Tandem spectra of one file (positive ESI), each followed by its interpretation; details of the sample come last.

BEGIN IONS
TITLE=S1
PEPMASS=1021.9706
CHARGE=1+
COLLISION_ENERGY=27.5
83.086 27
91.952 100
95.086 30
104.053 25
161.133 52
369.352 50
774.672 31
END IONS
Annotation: Low-mass fragments fit 95.086 C7H11+, 83.086 C6H11+. Formula: undetermined. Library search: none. Elutes at 22.4 min.

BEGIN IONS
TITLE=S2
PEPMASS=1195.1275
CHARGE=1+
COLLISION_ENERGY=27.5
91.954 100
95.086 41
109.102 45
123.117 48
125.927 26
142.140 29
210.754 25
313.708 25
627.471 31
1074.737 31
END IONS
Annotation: Low-mass fragments fit 123.117 C9H15+, 109.102 C8H13+, 95.086 C7H11+. Formula: undetermined. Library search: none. Elutes at 22.2 min.

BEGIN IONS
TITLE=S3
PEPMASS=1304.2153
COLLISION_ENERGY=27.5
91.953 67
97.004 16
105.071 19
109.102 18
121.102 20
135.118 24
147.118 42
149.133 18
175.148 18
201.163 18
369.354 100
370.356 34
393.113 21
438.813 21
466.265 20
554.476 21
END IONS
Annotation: Low-mass fragments fit 149.133 C11H17+, 147.118 C11H15+, 135.118 C10H15+, 121.102 C9H13+, 109.102 C8H13+, 105.071 C8H9+. Formula: undetermined. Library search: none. Elutes at 22.1 min.

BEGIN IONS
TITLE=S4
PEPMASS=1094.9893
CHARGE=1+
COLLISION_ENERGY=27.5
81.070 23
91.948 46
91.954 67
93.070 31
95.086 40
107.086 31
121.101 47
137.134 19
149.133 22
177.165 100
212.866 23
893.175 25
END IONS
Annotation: Low-mass fragments fit 137.134 C10H17+, 121.101 C9H13+, 107.086 C8H11+, 95.086 C7H11+, 93.070 C7H9+, 81.070 C6H9+. Formula: undetermined. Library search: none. Elutes at 22.5 min.

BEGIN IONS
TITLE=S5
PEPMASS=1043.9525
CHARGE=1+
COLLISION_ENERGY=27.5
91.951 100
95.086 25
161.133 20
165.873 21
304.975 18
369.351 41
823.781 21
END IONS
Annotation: Low-mass fragments fit 161.133 C12H17+, 95.086 C7H11+. Formula: undetermined. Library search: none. Elutes at 21.8 min.

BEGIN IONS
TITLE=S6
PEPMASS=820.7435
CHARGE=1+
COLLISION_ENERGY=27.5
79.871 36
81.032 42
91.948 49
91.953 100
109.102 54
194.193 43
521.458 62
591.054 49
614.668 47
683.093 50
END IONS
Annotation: Ion formula probably C51H98NO6+. A better scan would help confirm this. Some main peaks are unassigned, so the spectrum may be mixed. Elutes at 22.8 min.

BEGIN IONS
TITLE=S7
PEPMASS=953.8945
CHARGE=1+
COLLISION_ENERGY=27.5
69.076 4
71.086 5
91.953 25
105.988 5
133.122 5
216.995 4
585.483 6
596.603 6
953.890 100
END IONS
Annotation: Low-mass fragments fit 133.122 C7H17O2+, 71.086 C5H11+. Formula: undetermined. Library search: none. Elutes at 22.7 min.

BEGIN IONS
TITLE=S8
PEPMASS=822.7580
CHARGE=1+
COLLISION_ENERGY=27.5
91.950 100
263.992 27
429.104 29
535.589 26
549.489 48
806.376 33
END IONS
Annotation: Ion formula probably C51H100NO6+. A better scan would help confirm this. Some main peaks are unassigned, so the spectrum may be mixed. Elutes at 22.5 min.

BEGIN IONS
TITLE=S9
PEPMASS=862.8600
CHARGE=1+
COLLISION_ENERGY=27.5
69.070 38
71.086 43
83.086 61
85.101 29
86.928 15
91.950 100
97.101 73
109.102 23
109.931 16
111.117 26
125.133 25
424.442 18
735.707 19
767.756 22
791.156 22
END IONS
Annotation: Low-mass fragments fit 125.133 C9H17+, 111.117 C8H15+, 109.102 C8H13+, 97.101 C7H13+, 85.101 C6H13+, 83.086 C6H11+, 71.086 C5H11+, 69.070 C5H9+. Formula: undetermined. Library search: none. Elutes at 22.4 min.

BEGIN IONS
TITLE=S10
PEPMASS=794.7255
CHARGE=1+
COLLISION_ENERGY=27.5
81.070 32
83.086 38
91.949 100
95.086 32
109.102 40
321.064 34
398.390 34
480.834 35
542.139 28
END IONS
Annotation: Composition C49H96NO6+; not identified further. A better scan would help confirm this. Elutes at 22.4 min.

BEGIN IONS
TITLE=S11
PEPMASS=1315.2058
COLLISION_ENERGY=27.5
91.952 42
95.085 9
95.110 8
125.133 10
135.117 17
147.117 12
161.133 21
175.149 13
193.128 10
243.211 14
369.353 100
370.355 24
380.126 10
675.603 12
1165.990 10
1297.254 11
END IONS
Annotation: Probably CE 18:2, C45H76O2, as [2M+NH4]+. Another ion of the same compound would help confirm this. Elutes at 22.1 min.

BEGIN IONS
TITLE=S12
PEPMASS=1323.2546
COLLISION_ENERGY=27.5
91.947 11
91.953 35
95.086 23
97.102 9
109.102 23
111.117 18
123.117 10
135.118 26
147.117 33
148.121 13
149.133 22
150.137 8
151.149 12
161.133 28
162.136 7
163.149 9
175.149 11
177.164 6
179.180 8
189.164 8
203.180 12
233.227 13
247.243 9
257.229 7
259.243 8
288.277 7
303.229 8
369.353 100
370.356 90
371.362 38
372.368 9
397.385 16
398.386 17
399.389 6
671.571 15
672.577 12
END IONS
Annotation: Low-mass fragments fit 161.133 C12H17+, 151.149 C11H19+, 149.133 C11H17+, 147.117 C11H15+, 135.118 C10H15+, 111.117 C8H15+, 109.102 C8H13+, 95.086 C7H11+. Formula: undetermined. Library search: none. Elutes at 22.1 min.

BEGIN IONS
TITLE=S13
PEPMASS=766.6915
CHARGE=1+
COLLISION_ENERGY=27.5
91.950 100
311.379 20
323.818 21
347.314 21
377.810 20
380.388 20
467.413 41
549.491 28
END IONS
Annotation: Ion formula probably C47H92NO6+. Some main peaks are unassigned, so the spectrum may be mixed. Elutes at 22.3 min.

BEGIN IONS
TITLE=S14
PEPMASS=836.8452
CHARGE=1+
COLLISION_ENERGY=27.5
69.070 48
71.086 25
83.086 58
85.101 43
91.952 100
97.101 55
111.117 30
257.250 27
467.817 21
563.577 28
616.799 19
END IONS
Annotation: Low-mass fragments fit 111.117 C8H15+, 97.101 C7H13+, 85.101 C6H13+, 83.086 C6H11+, 71.086 C5H11+, 69.070 C5H9+. Formula: undetermined. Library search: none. Elutes at 22.4 min.

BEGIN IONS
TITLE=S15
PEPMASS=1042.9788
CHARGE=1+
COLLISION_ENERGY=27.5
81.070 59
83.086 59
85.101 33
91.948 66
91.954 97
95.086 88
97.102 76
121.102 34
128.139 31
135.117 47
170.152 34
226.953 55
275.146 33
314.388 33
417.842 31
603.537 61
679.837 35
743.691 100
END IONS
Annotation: Ion formula probably C67H128NO6+. Elutes at 22.5 min.

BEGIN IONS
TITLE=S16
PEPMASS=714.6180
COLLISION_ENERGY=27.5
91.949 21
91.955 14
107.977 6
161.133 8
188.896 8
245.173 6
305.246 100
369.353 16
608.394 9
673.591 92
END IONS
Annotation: Ion formula probably C47H81NNaO2+. Another ion of the same compound would help confirm this. Elutes at 21.9 min.

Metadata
Organism: Mus musculus
Acquired on: Thermo Q Exactive Orbitrap
Medium: linoleic acid-enriched diet
Treatment: vehicle
Material: blood plasma
Run details: diet: LA; chromatography: Reversed phase; Thermo Acclaim C30 (150 x 2.1mm,3um); sample source: Plasma
Data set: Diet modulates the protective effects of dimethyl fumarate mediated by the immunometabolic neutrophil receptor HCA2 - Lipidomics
